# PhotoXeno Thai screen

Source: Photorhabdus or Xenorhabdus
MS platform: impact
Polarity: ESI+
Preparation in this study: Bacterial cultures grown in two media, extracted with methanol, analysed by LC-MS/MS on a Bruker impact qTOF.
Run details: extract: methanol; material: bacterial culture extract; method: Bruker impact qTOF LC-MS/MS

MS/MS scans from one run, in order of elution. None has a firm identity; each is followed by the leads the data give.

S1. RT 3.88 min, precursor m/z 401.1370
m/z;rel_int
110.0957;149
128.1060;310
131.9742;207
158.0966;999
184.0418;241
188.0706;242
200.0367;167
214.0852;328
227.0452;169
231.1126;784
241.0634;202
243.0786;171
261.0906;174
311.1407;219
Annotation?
Ranked ion formulas (unconfirmed): C17H25N2O7S+, score 0.14.

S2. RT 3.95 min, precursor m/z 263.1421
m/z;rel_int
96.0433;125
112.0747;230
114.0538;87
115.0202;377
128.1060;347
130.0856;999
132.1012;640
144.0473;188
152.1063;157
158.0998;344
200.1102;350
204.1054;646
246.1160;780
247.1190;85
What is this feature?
Ranked ion formulas (unconfirmed): C11H23N2O3S+, score 0.75. The first would be C11H22N2O3S as [M+H]+. If C11H23N2O3S+: fragment formulas: 246.1160 C11H20NO3S+, 204.1054 C9H18NO2S+, 200.1102 C10H18NOS+, 158.0998 C8H16NS+, 152.1063 C9H14NO+, 144.0473 C6H10NOS+, 132.1012 C6H14NO2+, 130.0856 C6H12NO2+, 128.1060 C7H14NO+, 115.0202 C5H7OS+, 114.0538 C5H8NO2+, 112.0747 C6H10NO+, 96.0433 C5H6NO+. Neutral losses: NH3 to 246.1160.

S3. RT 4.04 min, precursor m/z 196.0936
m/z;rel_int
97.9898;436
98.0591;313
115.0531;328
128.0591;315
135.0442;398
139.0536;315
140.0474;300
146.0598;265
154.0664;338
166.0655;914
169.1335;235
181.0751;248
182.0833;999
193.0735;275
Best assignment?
The ion is C8H15NNaO3+. Another ion of the same compound would help confirm this. Much of the strong signal is not assigned to this ion.

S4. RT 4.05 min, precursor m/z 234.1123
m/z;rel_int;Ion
101.0224;47;C4H5O3+
115.0530;245;C9H7+
128.0617;268;
129.0692;999;C10H9+
130.0724;100;
132.0799;75;C9H10N+
133.0638;305;C9H9O+
146.0603;41;C9H8NO+ loss of C4H8O2
155.0601;74;
157.0644;84;C11H9O+ loss of C2H7NO2
166.0653;542;C12H8N+ loss of CH8O3
174.0911;38;
193.0760;195;
221.0706;201;
Annotation?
Ion C13H16NO3+, likely [M+H]+ of C13H15NO3; structure open.

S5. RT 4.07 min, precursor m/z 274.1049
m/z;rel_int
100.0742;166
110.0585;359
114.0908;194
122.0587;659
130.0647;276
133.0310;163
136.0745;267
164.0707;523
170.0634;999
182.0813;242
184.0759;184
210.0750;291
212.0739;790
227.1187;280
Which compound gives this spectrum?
Reads as metal adduct ion.

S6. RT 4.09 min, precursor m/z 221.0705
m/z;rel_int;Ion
103.0530;49;
105.0694;72;
120.0799;126;
130.0646;52;
135.0251;231;
139.0530;112;C11H7+ loss of C3H2N2O
140.0487;96;C10H6N+ loss of C4H3NO
166.0655;999;C12H8N+ loss of C2HNO
167.0683;106;
175.0845;50;
192.0697;49;
193.0752;211;C13H9N2+ loss of CO
194.0798;51;
221.0707;627;C14H9N2O+ precursor
Identity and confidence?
Ion C14H9N2O+, likely [M+H]+ of C14H8N2O; structure open.
Structure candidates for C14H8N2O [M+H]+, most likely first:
0.25 Canthin-6-one, O=c1ccc2nccc3c4ccccc4n1c23
0.75 none of these

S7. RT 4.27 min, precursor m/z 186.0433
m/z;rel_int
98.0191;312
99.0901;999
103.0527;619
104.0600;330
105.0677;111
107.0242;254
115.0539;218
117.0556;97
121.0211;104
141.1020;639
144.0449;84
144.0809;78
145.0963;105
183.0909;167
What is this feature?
No confident match or formula.

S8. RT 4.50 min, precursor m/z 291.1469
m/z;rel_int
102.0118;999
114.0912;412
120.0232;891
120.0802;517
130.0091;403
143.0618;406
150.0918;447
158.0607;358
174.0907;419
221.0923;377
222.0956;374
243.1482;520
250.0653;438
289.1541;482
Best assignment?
No confident match or formula.

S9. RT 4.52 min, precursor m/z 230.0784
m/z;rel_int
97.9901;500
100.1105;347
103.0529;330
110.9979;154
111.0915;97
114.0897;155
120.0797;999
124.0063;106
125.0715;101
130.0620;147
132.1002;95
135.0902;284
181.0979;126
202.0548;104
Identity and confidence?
The ion is C11H13NNaO3+. Another ion of the same compound would help confirm this.

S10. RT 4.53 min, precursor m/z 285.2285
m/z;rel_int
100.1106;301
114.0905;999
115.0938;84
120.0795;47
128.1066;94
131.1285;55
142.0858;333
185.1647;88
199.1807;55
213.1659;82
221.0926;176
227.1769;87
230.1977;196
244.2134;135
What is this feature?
Fragments with one fitting formula: 131.1285 C5H15N4+, 100.1106 C6H14N+.

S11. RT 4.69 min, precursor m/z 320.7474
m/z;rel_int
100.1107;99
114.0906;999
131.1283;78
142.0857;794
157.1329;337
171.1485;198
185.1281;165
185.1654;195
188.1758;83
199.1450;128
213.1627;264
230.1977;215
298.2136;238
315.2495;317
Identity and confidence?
Fragments with one fitting formula: 100.1107 C6H14N+.

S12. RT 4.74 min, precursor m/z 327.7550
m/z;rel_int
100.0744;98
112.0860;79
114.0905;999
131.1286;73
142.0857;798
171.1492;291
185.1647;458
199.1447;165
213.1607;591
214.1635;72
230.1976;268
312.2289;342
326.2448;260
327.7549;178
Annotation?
No annotation.

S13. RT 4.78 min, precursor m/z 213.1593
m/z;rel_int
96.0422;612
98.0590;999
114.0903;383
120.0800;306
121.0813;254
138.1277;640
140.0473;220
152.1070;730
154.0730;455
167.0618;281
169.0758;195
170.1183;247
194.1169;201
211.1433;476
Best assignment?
Ranked ion formulas (unconfirmed): C11H21N2O2+, score 0.24. Neutral losses: C2H5NO2 to 138.1277. Fragments with one fitting formula: 170.1183 C9H16NO2+, 138.1277 C9H16N+.

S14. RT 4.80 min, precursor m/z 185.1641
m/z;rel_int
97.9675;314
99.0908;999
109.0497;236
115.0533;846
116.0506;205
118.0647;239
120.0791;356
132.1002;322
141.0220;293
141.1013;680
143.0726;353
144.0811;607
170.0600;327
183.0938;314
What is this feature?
Fragments with one fitting formula: 99.0908 C5H11N2+.

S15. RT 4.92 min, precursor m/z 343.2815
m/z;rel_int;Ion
114.1013;389;C5H12N3+
118.0671;98;
131.1278;112;C5H15N4+
142.0950;112;
174.0542;148;C10H8NO2+
183.1494;100;C10H19N2O+
185.1643;185;C10H21N2O+
188.1773;100;
213.1689;320;C10H21N4O+
220.0636;143;
230.1976;241;C10H24N5O+
267.0761;254;
326.2544;120;C16H32N5O2+ loss of NH3
343.2813;999;C16H35N6O2+ precursor
Best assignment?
Tentative composition C16H35N6O2+. This scan alone may not settle the call.
